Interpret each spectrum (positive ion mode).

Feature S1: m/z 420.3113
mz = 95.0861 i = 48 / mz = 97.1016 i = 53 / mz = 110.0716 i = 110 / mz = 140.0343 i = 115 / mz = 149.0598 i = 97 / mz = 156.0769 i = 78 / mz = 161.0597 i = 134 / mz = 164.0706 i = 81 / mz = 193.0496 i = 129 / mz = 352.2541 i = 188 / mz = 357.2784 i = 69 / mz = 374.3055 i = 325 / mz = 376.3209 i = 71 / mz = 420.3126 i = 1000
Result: Ion C25H42NO4+, likely [M+H]+ of C25H41NO4; structure open. (p = 0.88). It comes off at 9.2 min.
Ranked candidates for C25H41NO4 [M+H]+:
CCCCCCCCCCCCCCCC1NC(C(=O)O)Cc2cc(O)c(O)cc21 (in silico), p=0.16
none of these, p=0.84
Assigned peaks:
95.0861 C7H11+
97.1016 C7H13+
140.0343 C6H6NO3+
149.0598 C9H9O2+
161.0597 C10H9O2+
164.0706 C9H10NO2+
193.0496 C10H9O4+
357.2784 C24H37O2+ (loss of CH5NO2)
374.3055 C24H40NO2+ (loss of CH2O2)
376.3209 C24H42NO2+ (loss of CO2)
420.3126 C25H42NO4+ precursor

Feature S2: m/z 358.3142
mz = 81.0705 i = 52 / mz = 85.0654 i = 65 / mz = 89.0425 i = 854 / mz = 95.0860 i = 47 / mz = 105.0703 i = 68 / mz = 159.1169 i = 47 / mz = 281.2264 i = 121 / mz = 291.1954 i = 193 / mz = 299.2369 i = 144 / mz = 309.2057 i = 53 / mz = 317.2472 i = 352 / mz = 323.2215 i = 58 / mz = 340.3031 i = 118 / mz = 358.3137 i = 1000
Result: Mass differences fit H2O to 340.3031. Low-mass fragments fit 105.0703 C8H9+, 95.0860 C7H11+, 85.0654 C5H9O+, 81.0705 C6H9+. It comes off at 9.4 min.

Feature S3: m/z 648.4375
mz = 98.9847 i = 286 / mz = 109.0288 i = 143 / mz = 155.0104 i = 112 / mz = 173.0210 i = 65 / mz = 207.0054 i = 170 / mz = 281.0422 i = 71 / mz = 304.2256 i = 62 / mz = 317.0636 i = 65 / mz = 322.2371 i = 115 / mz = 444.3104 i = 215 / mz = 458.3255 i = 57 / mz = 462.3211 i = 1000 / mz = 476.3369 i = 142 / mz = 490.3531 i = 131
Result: Low-mass fragments fit 109.0288 C6H5O2+. It comes off at 9.3 min.

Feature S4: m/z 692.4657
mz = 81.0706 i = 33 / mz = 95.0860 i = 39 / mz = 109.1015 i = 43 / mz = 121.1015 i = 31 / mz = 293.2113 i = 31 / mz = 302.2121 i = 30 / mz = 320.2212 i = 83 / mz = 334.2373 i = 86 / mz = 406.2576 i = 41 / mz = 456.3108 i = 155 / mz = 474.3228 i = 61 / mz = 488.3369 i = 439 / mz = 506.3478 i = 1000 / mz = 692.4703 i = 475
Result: Candidate ion formulas, none certain: C39H67NO7P+ (93% of fragment height). Top candidate: [M+H]+ of C39H66NO7P. Assuming C39H67NO7P+: main product ions: 334.2373 C20H32NO3+, 320.2212 C19H30NO3+, 109.1015 C8H13+. It comes off at 9.2 min.

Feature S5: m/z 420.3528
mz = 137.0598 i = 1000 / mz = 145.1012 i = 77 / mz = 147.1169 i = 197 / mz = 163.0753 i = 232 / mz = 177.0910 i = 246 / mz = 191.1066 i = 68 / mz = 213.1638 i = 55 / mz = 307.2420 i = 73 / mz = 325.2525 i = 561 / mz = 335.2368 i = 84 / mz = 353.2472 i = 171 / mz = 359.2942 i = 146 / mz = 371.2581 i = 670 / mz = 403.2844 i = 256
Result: Low-mass fragments fit 147.1169 C11H15+, 145.1012 C11H13+. It comes off at 9.5 min.

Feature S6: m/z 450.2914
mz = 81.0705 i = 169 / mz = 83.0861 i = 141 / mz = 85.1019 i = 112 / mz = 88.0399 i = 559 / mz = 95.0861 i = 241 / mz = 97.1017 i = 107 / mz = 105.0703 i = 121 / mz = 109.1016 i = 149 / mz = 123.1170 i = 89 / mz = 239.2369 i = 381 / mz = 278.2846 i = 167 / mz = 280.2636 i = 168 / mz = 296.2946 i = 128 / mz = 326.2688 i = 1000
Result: Low-mass fragments fit 123.1170 C9H15+, 109.1016 C8H13+, 105.0703 C8H9+, 97.1017 C7H13+, 95.0861 C7H11+, 88.0399 C3H6NO2+, 85.1019 C6H13+, 83.0861 C6H11+, 81.0705 C6H9+. It comes off at 9.2 min.

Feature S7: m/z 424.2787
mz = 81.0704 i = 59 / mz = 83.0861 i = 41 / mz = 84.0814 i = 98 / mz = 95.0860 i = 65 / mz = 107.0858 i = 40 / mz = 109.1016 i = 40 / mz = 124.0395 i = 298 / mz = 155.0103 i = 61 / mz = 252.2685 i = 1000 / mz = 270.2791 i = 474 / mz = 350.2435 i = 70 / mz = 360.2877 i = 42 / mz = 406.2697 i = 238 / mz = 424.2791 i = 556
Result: Mass differences fit H2O to 406.2697. Low-mass fragments fit 124.0395 C6H6NO2+, 95.0860 C7H11+, 84.0814 C5H10N+, 81.0704 C6H9+. It comes off at 9.1 min.

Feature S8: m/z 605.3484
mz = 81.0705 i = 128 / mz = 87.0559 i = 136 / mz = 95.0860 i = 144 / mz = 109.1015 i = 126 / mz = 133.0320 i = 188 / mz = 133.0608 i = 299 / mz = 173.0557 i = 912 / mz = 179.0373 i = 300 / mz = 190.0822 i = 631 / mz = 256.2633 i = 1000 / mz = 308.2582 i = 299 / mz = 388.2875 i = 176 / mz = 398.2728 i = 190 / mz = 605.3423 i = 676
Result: Low-mass fragments fit 173.0557 C6H9N2O4+, 109.1015 C8H13+, 95.0860 C7H11+, 87.0559 C3H7N2O+, 81.0705 C6H9+. It comes off at 9.1 min.

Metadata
Organism: Mus musculus
Instrument: Q Exactive
Preparation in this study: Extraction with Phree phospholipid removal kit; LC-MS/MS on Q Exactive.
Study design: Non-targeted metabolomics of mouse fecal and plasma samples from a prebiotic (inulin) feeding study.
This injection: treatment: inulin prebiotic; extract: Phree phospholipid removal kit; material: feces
Data set: Plasma and Fecal Samples
